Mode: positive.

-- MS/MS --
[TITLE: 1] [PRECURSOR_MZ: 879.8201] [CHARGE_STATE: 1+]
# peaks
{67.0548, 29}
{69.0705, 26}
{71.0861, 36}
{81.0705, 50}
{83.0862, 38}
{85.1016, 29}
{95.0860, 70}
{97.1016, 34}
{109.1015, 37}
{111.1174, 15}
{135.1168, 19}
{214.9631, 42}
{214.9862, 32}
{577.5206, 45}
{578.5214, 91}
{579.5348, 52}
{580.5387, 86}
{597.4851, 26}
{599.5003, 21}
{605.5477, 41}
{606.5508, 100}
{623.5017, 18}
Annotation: Ion formula C55H108NO6+; adduct and structure open. Class: Glycerolipids. What was isolated is the M+1 isotope of that ion. It comes off at 15.2 min.

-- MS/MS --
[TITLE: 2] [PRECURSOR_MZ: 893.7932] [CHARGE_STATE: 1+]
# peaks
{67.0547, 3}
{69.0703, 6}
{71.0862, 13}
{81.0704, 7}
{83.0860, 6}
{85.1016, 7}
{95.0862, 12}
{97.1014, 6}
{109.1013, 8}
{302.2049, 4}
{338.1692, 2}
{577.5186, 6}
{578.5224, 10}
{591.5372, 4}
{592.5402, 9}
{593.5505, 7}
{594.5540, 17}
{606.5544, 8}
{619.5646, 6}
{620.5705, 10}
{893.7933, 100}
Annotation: Ion formula probably C57H106NaO5+. Another ion of the same compound would help confirm this. The spectrum may be mixed. It comes off at 15.2 min.
Peak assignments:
893.7933: precursor
619.5646: C38H76NaO4+
109.1013: C8H13+
97.1014: C7H13+
95.0862: C7H11+
85.1016: C6H13+
83.0860: C6H11+
81.0704: C6H9+
71.0862: C5H11+
69.0703: C5H9+
67.0547: C5H7+

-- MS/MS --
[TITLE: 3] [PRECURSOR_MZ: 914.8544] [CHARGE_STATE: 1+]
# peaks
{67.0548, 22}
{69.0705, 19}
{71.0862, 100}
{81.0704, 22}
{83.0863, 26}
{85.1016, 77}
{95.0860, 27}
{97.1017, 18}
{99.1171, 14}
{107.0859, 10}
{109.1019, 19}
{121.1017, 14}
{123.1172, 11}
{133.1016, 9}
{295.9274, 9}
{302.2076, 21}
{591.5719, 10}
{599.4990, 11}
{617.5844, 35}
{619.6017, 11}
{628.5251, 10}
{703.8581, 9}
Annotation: Ion formula probably C59H112NO5+. It comes off at 15.2 min.
Peak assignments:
619.6017: C41H79O3+
591.5719: C39H75O3+
133.1016: C10H13+
123.1172: C9H15+
121.1017: C9H13+
109.1019: C8H13+
107.0859: C8H11+
99.1171: C7H15+
97.1017: C7H13+
95.0860: C7H11+
85.1016: C6H13+
83.0863: C6H11+
81.0704: C6H9+
71.0862: C5H11+
69.0705: C5H9+
67.0548: C5H7+

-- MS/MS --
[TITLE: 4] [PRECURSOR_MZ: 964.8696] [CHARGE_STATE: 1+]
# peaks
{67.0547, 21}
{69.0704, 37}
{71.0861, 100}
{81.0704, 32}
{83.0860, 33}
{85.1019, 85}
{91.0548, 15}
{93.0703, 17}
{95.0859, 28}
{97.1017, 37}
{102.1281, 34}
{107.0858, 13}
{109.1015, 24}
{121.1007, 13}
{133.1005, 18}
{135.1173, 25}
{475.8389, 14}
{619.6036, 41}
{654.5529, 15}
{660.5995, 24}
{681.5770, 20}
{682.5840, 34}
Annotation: Ion formula probably C63H114NO5+. Another ion of the same compound would help confirm this. It comes off at 15.2 min.
Peak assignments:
619.6036: C41H79O3+
135.1173: C10H15+
121.1007: C9H13+
109.1015: C8H13+
107.0858: C8H11+
102.1281: C6H16N+
97.1017: C7H13+
95.0859: C7H11+
93.0703: C7H9+
91.0548: C7H7+
85.1019: C6H13+
83.0860: C6H11+
81.0704: C6H9+
71.0861: C5H11+
69.0704: C5H9+
67.0547: C5H7+

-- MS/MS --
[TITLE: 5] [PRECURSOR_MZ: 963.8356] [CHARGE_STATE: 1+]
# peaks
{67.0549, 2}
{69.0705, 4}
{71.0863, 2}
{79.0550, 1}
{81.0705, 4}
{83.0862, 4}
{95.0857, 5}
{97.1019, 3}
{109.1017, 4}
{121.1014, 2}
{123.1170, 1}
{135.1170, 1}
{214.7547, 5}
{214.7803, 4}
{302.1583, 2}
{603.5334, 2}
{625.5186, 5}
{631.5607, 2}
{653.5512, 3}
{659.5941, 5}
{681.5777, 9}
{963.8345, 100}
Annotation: Ion formula C61H112NaO6+; adduct and structure open. This scan alone may not settle the call. It comes off at 15.2 min.
Peak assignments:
963.8345: precursor
603.5334: C37H72NaO4+
135.1170: C10H15+
123.1170: C9H15+
121.1014: C9H13+
109.1017: C8H13+
97.1019: C7H13+
95.0857: C7H11+
83.0862: C6H11+
81.0705: C6H9+
79.0550: C6H7+
71.0863: C5H11+
69.0705: C5H9+
67.0549: C5H7+

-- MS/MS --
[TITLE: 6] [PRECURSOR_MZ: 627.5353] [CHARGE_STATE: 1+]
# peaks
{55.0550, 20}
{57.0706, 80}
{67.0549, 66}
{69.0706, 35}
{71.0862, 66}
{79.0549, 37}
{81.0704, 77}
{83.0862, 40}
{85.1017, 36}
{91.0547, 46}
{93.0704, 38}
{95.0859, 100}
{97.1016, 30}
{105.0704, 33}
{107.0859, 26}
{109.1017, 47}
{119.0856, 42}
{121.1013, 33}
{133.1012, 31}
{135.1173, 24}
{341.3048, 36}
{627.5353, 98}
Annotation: Likely formula C41H72O5 ([M+H-H2O]+, ion C41H71O4+). It comes off at 15.2 min.
Peak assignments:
627.5353: precursor
341.3048: C21H41O3+
135.1173: C10H15+
133.1012: C10H13+
121.1013: C9H13+
119.0856: C9H11+
109.1017: C8H13+
107.0859: C8H11+
105.0704: C8H9+
97.1016: C7H13+
95.0859: C7H11+
93.0704: C7H9+
91.0547: C7H7+
85.1017: C6H13+
83.0862: C6H11+
81.0704: C6H9+
79.0549: C6H7+
71.0862: C5H11+
69.0706: C5H9+
67.0549: C5H7+
57.0706: C4H9+
55.0550: C4H7+

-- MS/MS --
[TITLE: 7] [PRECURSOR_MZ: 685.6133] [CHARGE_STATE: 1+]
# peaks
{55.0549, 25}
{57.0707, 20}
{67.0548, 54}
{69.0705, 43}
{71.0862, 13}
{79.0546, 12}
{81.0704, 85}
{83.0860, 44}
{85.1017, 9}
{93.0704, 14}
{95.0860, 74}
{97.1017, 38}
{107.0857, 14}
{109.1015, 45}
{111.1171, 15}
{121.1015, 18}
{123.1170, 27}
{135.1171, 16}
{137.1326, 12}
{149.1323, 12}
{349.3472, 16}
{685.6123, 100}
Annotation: Likely formula C45H82O5 ([M+H-H2O]+, ion C45H81O4+). It comes off at 15.3 min.
Peak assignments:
685.6123: precursor
349.3472: C24H45O+
149.1323: C11H17+
137.1326: C10H17+
135.1171: C10H15+
123.1170: C9H15+
121.1015: C9H13+
111.1171: C8H15+
109.1015: C8H13+
107.0857: C8H11+
97.1017: C7H13+
95.0860: C7H11+
93.0704: C7H9+
85.1017: C6H13+
83.0860: C6H11+
81.0704: C6H9+
79.0546: C6H7+
71.0862: C5H11+
69.0705: C5H9+
67.0548: C5H7+
57.0707: C4H9+
55.0549: C4H7+

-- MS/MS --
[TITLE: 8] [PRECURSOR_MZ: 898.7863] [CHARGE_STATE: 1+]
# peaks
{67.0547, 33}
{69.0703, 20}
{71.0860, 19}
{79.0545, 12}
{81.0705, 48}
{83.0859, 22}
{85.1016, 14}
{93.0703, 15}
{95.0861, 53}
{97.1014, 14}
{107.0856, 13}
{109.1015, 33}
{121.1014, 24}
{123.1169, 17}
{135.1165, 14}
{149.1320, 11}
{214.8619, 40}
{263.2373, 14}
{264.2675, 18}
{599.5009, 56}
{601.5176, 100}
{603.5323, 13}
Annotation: Ion formula C57H104NO6+; adduct and structure open. It comes off at 15.3 min.
Peak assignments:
263.2373: C18H31O+
135.1165: C10H15+
123.1169: C9H15+
121.1014: C9H13+
109.1015: C8H13+
107.0856: C8H11+
97.1014: C7H13+
95.0861: C7H11+
93.0703: C7H9+
85.1016: C6H13+
83.0859: C6H11+
81.0705: C6H9+
79.0545: C6H7+
71.0860: C5H11+
69.0703: C5H9+
67.0547: C5H7+

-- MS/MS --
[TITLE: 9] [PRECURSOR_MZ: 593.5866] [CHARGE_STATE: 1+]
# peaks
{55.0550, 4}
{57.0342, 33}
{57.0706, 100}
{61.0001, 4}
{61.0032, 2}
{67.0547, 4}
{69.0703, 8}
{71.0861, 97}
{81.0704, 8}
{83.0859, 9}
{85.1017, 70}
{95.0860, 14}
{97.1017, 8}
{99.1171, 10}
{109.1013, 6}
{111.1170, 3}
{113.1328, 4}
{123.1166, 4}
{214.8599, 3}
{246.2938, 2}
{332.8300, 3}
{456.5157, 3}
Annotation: Ranked ion formulas (unconfirmed): C39H77O3+ (score 0.89, explains 90%). If right, neutral C39H76O3, [M+H]+. Assuming C39H77O3+: fragments: 109.1013 C8H13+, 99.1171 C7H15+, 97.1017 C7H13+, 95.0860 C7H11+, 85.1017 C6H13+, 83.0859 C6H11+, 81.0704 C6H9+, 71.0861 C5H11+, 69.0703 C5H9+, 67.0547 C5H7+, 57.0706 C4H9+, 57.0342 C3H5O+. It comes off at 15.3 min.

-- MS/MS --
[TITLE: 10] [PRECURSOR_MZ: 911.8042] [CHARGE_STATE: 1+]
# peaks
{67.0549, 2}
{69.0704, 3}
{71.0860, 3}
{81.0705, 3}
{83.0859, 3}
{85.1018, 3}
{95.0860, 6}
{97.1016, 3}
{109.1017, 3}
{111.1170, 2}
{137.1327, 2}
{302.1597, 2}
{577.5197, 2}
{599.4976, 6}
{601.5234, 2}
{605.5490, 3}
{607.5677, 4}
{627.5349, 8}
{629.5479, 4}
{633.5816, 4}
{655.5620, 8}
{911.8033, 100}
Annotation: Ion formula probably C57H108NaO6+. It comes off at 15.3 min.
Peak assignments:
911.8033: precursor
629.5479: C39H74NaO4+
627.5349: C39H72NaO4+
605.5490: C37H74NaO4+
601.5234: C39H69O4+
137.1327: C10H17+
111.1170: C8H15+
109.1017: C8H13+
97.1016: C7H13+
95.0860: C7H11+
85.1018: C6H13+
83.0859: C6H11+
81.0705: C6H9+
71.0860: C5H11+
69.0704: C5H9+
67.0549: C5H7+

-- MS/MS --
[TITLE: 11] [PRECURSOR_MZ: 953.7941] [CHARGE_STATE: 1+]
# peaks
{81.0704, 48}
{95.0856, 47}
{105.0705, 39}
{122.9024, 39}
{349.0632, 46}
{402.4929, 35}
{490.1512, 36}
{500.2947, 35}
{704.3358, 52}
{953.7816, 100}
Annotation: Ion formula C59H110KO6+; adduct and structure open. Another ion of the same compound would help confirm this. It comes off at 15.3 min.

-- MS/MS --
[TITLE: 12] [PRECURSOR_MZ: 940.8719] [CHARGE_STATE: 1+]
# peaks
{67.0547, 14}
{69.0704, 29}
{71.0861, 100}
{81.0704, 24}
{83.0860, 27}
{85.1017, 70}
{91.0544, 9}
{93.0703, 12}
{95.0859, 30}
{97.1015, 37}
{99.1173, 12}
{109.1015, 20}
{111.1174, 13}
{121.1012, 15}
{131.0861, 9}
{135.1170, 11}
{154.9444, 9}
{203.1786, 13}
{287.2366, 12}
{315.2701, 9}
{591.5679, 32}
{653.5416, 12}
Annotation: Ion formula probably C61H114NO5+. It comes off at 15.3 min.
Peak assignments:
315.2701: C22H35O+
287.2366: C20H31O+
135.1170: C10H15+
131.0861: C10H11+
121.1012: C9H13+
111.1174: C8H15+
109.1015: C8H13+
99.1173: C7H15+
97.1015: C7H13+
95.0859: C7H11+
93.0703: C7H9+
91.0544: C7H7+
85.1017: C6H13+
83.0860: C6H11+
81.0704: C6H9+
71.0861: C5H11+
69.0704: C5H9+
67.0547: C5H7+

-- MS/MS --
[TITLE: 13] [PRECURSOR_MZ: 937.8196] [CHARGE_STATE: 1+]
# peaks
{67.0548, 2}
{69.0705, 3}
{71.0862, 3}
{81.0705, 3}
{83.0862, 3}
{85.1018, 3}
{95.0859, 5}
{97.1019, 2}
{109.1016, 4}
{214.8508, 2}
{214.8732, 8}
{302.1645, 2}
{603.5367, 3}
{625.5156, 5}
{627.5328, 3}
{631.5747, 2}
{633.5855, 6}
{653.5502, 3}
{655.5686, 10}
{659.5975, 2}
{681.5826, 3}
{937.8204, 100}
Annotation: Likely formula C59H110O6 ([M+Na]+, ion C59H110NaO6+). It comes off at 15.3 min.
Peak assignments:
937.8204: precursor
681.5826: C43H78NaO4+
653.5502: C41H74NaO4+
633.5855: C41H77O4+
627.5328: C39H72NaO4+
109.1016: C8H13+
97.1019: C7H13+
95.0859: C7H11+
85.1018: C6H13+
83.0862: C6H11+
81.0705: C6H9+
71.0862: C5H11+
69.0705: C5H9+
67.0548: C5H7+

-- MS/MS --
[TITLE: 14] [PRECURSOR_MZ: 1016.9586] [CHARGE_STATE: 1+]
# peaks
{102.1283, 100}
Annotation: Ion formula probably C65H126NO6+. It comes off at 15.3 min.

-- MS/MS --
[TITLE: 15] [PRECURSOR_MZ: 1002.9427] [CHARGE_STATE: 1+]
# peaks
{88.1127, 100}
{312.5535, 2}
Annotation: Ion formula probably C64H124NO6+. This scan alone may not settle the call. It comes off at 15.3 min.

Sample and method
Organism: Mus musculus
Instrument: Thermo Q Exactive HF-X Orbitrap
This injection: material: liver; strain: C57BL/6J; extract: water/methanol/MTBE liquid-liquid partition; method: reversed phase C18 lipidomics, positive/negative switching; genotype: wild type; experimental factor(s): p53 +/+
Project: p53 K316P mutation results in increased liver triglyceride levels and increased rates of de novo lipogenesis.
